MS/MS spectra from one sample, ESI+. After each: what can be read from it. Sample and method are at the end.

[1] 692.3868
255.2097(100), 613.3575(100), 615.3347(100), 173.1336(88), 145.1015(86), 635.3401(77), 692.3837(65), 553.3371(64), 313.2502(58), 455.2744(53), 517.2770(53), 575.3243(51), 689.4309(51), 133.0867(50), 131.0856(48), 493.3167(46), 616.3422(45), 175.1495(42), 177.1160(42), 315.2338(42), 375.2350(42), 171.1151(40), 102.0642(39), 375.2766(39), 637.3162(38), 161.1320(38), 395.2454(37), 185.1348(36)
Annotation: Tentative composition C33H58NO14+. This scan alone may not settle the call. Estimated probability 0.80. Eluted at 6.0 min.
Annotated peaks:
m/z 131.0856 C10H11+
m/z 133.0867 C6H13O3+
m/z 145.1015 C11H13+
m/z 161.1320 C12H17+
m/z 255.2097 C19H27+
m/z 375.2766 C23H37NO3+•
m/z 493.3167 C28H45O7+
m/z 553.3371 C30H49O9+
m/z 575.3243 C25H51O14+
m/z 613.3575 C32H53O11+ (loss of CH5NO3)
m/z 615.3347 C31H51O12+ (loss of C2H7NO2)
m/z 616.3422 C31H52O12+•
m/z 692.3837 C33H58NO14+ (precursor)

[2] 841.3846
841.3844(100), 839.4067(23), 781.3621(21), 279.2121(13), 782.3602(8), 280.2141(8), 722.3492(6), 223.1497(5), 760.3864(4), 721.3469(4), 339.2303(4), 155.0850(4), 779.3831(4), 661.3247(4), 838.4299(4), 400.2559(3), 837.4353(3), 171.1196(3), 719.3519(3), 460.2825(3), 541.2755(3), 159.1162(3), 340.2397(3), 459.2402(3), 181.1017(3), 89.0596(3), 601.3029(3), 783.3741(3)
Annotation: Tentative composition C41H54N8NaO10+. This scan alone may not settle the call. Estimated probability 0.79. Eluted at 6.0 min.
Annotated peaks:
m/z 155.0850 C12H11+
m/z 159.1162 C12H15+
m/z 181.1017 C14H13+
m/z 779.3831 C40H52N8NaO7+ (loss of CH2O3)
m/z 781.3621 C39H50N8NaO8+ (loss of C2H4O2)
m/z 782.3602 C40H51N6NaO9+•
m/z 841.3844 C41H54N8NaO10+ (precursor)

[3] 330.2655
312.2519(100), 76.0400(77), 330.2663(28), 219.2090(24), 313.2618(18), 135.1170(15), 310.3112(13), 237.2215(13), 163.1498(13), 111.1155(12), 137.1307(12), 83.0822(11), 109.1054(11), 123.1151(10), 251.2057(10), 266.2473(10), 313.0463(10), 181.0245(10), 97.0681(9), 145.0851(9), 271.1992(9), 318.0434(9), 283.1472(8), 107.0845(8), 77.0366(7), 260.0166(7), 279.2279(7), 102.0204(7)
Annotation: Tentatively 3-hydroxyhexadecanoyl glycine, CCCCCCCCCCCCCC(O)CC(=O)NCC(=O)O or a related isomer (C18H35NO4, [M+H]+). This scan alone may not settle the call. Estimated probability 0.52. Eluted at 6.0 min.
Chance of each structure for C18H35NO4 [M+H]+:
3-hydroxyhexadecanoyl glycine, CCCCCCCCCCCCCC(O)CC(=O)NCC(=O)O (0.18)
something else (0.82)
Annotated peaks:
m/z 76.0400 C2H6NO2+
m/z 107.0845 C8H11+
m/z 135.1170 C10H15+
m/z 145.0851 C7H13O3+
m/z 237.2215 C16H29O+ (loss of C2H7NO3)
m/z 266.2473 C17H32NO+ (loss of CH2O2 + H2O)
m/z 312.2519 C18H34NO3+ (loss of H2O)
m/z 330.2663 C18H36NO4+ (precursor)

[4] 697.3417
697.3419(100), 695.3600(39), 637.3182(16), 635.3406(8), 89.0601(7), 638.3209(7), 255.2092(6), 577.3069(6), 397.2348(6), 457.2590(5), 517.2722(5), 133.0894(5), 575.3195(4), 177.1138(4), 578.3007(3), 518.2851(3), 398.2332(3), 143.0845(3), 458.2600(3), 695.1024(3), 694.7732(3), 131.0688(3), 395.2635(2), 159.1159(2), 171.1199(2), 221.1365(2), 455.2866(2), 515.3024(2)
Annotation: Tentative composition C33H54NaO14+. This scan alone may not settle the call. Eluted at 6.0 min.

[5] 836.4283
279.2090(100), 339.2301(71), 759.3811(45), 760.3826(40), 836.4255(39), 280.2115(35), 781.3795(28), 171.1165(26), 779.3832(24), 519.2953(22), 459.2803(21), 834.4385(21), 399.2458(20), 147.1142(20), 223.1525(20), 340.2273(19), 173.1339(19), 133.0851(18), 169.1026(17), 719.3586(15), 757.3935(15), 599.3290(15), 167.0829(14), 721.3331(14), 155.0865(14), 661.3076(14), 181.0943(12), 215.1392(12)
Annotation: Tentative composition C39H66NO18+. Another ion of the same compound would help confirm this. Estimated probability 0.63. Eluted at 6.0 min.
Annotated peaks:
m/z 133.0851 C6H13O3+
m/z 171.1165 C13H15+
m/z 279.2090 C21H27+
m/z 339.2301 C23H31O2+
m/z 340.2273 C22H30NO2+
m/z 459.2803 C20H43O11+
m/z 519.2953 C29H43O8+
m/z 661.3076 C31H49O15+
m/z 721.3331 C36H51NO14+•
m/z 759.3811 C37H59O16+ (loss of C2H7NO2)
m/z 836.4255 C39H66NO18+ (precursor)

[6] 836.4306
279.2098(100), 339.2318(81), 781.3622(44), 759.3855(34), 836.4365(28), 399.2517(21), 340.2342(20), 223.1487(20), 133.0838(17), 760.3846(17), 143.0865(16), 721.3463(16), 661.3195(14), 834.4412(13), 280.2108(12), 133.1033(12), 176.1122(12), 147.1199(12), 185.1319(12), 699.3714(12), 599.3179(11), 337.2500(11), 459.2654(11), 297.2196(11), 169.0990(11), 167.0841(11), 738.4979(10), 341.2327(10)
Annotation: Tentative composition C39H66NO18+. Another ion of the same compound would help confirm this. Estimated probability 0.52. Eluted at 6.0 min.
Annotated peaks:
m/z 185.1319 C14H17+
m/z 223.1487 C17H19+
m/z 279.2098 C21H27+
m/z 297.2196 C21H29O+
m/z 339.2318 C23H31O2+
m/z 341.2327 C19H33O5+
m/z 399.2517 C25H35O4+
m/z 459.2654 C34H35O+
m/z 759.3855 C33H61NO18+•
m/z 760.3846 C37H60O16+•
m/z 836.4365 C39H66NO18+ (precursor)

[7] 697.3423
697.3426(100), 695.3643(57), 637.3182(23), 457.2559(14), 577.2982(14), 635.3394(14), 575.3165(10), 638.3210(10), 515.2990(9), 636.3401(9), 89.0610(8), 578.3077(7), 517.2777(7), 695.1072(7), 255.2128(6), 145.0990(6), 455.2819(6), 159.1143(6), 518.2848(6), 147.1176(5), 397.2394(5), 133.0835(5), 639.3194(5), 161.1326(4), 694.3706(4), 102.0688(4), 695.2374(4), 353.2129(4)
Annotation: Tentative composition C33H54NaO14+. This scan alone may not settle the call. Estimated probability 0.80. Eluted at 6.0 min.
Annotated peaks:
m/z 147.1176 C11H15+
m/z 161.1326 C12H17+
m/z 457.2559 C25H38NaO6+
m/z 517.2777 C27H42NaO8+
m/z 518.2848 C27H43NaO8+•
m/z 575.3165 C30H48NaO9+
m/z 635.3394 C32H52NaO11+ (loss of CH2O3)
m/z 637.3182 C31H50NaO12+ (loss of C2H4O2)
m/z 697.3426 C33H54NaO14+ (precursor)

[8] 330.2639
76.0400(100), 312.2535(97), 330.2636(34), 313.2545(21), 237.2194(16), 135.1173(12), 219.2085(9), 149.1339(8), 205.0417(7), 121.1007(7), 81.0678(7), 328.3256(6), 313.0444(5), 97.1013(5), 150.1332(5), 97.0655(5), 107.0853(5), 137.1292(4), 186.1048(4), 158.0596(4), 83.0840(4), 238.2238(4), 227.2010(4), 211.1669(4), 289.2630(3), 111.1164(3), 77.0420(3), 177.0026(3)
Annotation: [M+H]+ of C18H35NO4; probably 3-hydroxyhexadecanoyl glycine, CCCCCCCCCCCCCC(O)CC(=O)NCC(=O)O or a near isomer. Estimated probability 0.79. Eluted at 6.0 min.
Chance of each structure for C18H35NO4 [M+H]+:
3-hydroxyhexadecanoyl glycine, CCCCCCCCCCCCCC(O)CC(=O)NCC(=O)O (0.79)
something else (0.21)
Annotated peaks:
m/z 76.0400 C2H6NO2+
m/z 97.0655 C6H9O+
m/z 97.1013 C7H13+
m/z 107.0853 C8H11+
m/z 121.1007 C9H13+
m/z 135.1173 C10H15+
m/z 312.2535 C18H34NO3+ (loss of H2O)
m/z 330.2636 C18H36NO4+ (precursor)

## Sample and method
Species: Homo sapiens
Mass spectrometer: maXis
Study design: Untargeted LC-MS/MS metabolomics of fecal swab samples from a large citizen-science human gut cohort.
Material: feces
Extract: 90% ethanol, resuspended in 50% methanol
Clinical group: healthy
Data set: AmericanGut3K dataset
